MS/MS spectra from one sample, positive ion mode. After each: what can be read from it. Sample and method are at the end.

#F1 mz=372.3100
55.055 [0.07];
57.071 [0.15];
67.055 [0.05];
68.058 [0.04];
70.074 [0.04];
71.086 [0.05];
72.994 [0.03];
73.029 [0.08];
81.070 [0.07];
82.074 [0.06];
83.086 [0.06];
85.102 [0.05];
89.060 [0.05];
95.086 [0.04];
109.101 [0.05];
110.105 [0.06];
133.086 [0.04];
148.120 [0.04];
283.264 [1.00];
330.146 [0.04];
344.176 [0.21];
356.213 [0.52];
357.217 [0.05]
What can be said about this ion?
Ion formula probably C21H42NO4+. Observed at 10.5 min.
Peak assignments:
55.055: C4H7+
57.071: C4H9+
67.055: C5H7+
71.086: C5H11+
73.029: C3H5O2+
81.070: C6H9+
83.086: C6H11+
85.102: C6H13+
95.086: C7H11+
109.101: C8H13+
283.264: C18H35O2+ (C3H7NO2 lost)

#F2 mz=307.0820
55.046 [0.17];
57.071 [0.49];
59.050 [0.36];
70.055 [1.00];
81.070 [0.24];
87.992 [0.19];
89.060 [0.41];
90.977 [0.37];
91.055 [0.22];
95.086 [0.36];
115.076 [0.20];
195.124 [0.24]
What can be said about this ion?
Ion formula probably C16H11N4O3+. This spectrum alone may not be enough to confirm it. Observed at 10.5 min.

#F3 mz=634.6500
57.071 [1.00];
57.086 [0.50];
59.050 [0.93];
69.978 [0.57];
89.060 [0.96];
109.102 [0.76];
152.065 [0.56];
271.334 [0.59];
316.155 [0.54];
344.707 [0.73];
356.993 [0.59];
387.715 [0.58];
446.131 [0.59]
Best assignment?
Ion formula probably C42H84NO2+. This scan alone may not settle the call. Observed at 10.5 min.

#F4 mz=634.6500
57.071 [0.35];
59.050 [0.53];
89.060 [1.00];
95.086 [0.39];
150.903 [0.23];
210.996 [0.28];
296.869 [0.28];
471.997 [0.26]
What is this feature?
Ion formula probably C42H84NO2+. Observed at 10.6 min.
Peak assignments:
57.071: C4H9+
59.050: C3H7O+
95.086: C7H11+

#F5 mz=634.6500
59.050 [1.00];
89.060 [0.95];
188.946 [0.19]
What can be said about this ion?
Ion formula probably C42H84NO2+. This scan alone may not settle the call. Observed at 10.5 min.
Peak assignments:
59.050: C3H7O+

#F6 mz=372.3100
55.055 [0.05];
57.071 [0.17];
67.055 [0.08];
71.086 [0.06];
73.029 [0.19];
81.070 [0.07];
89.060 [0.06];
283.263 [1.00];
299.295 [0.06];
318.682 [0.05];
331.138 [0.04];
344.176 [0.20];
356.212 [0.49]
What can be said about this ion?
Ion formula probably C21H42NO4+. This scan alone may not settle the call. Observed at 10.4 min.
Peak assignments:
55.055: C4H7+
57.071: C4H9+
67.055: C5H7+
71.086: C5H11+
73.029: C3H5O2+
81.070: C6H9+
283.263: C18H35O2+ (C3H7NO2 lost)
299.295: C19H39O2+ (C2H3NO2 lost)

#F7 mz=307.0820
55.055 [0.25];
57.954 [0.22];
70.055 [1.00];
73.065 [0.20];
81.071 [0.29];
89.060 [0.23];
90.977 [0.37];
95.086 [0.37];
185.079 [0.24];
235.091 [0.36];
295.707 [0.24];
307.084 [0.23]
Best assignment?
Low-mass fragments fit 95.086 C7H11+, 89.060 C4H9O2+, 81.071 C6H9+, 55.055 C4H7+. Often a marker: 89.060 (polyethylene glycol unit); isomers are possible. Formula: undetermined. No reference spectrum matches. Observed at 10.5 min.

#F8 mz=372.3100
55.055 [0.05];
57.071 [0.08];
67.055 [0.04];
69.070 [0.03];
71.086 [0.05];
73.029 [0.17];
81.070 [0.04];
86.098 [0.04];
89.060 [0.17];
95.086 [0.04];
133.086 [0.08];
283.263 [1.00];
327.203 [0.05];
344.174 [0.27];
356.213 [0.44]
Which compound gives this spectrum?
Ion formula probably C21H42NO4+. This scan alone may not settle the call. Observed at 10.6 min.
Peak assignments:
55.055: C4H7+
57.071: C4H9+
67.055: C5H7+
71.086: C5H11+
73.029: C3H5O2+
81.070: C6H9+
95.086: C7H11+
283.263: C18H35O2+ (C3H7NO2 lost)

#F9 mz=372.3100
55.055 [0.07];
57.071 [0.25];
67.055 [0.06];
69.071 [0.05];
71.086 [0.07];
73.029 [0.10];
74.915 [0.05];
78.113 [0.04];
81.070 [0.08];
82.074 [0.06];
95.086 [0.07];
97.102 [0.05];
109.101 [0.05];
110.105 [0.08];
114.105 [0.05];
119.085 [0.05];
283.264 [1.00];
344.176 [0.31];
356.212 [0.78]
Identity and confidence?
Ion formula probably C21H42NO4+. This scan alone may not settle the call. Observed at 10.5 min.
Peak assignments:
55.055: C4H7+
57.071: C4H9+
67.055: C5H7+
69.071: C5H9+
71.086: C5H11+
73.029: C3H5O2+
81.070: C6H9+
95.086: C7H11+
97.102: C7H13+
109.101: C8H13+
119.085: C9H11+
283.264: C18H35O2+ (C3H7NO2 lost)

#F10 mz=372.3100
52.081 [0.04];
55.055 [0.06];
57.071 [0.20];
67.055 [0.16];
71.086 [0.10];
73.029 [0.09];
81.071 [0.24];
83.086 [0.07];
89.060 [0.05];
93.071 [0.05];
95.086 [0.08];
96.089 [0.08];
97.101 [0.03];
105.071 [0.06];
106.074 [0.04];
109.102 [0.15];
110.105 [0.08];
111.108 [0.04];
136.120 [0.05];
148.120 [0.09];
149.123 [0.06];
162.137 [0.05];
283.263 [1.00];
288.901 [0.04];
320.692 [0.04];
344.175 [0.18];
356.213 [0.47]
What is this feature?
Ion formula probably C21H42NO4+. Observed at 10.5 min.
Peak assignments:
55.055: C4H7+
57.071: C4H9+
67.055: C5H7+
71.086: C5H11+
73.029: C3H5O2+
81.071: C6H9+
83.086: C6H11+
93.071: C7H9+
95.086: C7H11+
105.071: C8H9+
109.102: C8H13+
283.263: C18H35O2+ (C3H7NO2 lost)

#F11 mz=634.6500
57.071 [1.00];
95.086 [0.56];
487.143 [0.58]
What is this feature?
Ion formula probably C42H84NO2+. Observed at 10.5 min.
Peak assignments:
57.071: C4H9+
95.086: C7H11+

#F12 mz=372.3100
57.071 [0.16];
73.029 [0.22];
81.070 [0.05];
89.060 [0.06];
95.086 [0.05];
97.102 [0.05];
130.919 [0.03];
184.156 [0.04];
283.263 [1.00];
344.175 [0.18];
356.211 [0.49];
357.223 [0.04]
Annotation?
Ion formula probably C21H42NO4+. This scan alone may not settle the call. Observed at 10.4 min.
Peak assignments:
57.071: C4H9+
73.029: C3H5O2+
81.070: C6H9+
95.086: C7H11+
97.102: C7H13+
283.263: C18H35O2+ (C3H7NO2 lost)

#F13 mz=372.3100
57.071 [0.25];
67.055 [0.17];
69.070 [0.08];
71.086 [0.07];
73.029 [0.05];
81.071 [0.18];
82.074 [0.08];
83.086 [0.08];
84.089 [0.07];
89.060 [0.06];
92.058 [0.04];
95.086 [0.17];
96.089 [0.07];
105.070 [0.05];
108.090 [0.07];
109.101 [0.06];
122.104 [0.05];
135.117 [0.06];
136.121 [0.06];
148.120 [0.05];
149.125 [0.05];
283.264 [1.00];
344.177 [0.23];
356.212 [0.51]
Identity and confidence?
Ion formula probably C21H42NO4+. Observed at 10.5 min.
Peak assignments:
57.071: C4H9+
67.055: C5H7+
69.070: C5H9+
71.086: C5H11+
73.029: C3H5O2+
81.071: C6H9+
83.086: C6H11+
95.086: C7H11+
105.070: C8H9+
109.101: C8H13+
135.117: C10H15+
283.264: C18H35O2+ (C3H7NO2 lost)

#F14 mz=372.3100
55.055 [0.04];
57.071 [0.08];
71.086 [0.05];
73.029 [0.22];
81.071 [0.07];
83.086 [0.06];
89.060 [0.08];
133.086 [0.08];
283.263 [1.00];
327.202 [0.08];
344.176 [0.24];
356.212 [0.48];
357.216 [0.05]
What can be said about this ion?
Ion formula probably C21H42NO4+. This scan alone may not settle the call. Observed at 10.6 min.
Peak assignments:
55.055: C4H7+
57.071: C4H9+
71.086: C5H11+
73.029: C3H5O2+
81.071: C6H9+
83.086: C6H11+
283.263: C18H35O2+ (C3H7NO2 lost)

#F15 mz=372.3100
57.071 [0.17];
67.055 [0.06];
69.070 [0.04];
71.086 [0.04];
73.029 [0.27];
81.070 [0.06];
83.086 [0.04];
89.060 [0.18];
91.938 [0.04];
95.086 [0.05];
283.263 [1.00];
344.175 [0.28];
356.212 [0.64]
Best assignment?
Ion formula probably C21H42NO4+. This scan alone may not settle the call. Observed at 10.6 min.
Peak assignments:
57.071: C4H9+
67.055: C5H7+
69.070: C5H9+
73.029: C3H5O2+
81.070: C6H9+
83.086: C6H11+
95.086: C7H11+
283.263: C18H35O2+ (C3H7NO2 lost)

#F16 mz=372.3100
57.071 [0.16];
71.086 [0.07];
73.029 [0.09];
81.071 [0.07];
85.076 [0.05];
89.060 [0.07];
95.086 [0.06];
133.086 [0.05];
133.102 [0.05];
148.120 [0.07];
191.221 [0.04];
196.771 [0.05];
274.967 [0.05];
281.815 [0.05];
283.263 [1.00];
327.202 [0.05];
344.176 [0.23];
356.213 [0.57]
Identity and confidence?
Ion formula probably C21H42NO4+. This scan alone may not settle the call. Observed at 10.6 min.
Peak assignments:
57.071: C4H9+
71.086: C5H11+
73.029: C3H5O2+
81.071: C6H9+
95.086: C7H11+
133.102: C10H13+
283.263: C18H35O2+ (C3H7NO2 lost)

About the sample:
Organism: Papio
MS platform: Q Exactive
Preparation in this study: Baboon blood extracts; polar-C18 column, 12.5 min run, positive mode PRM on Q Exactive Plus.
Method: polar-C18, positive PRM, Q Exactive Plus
Material: blood
Title: Massive UTEP BB Pos PRM 04192019
MassIVE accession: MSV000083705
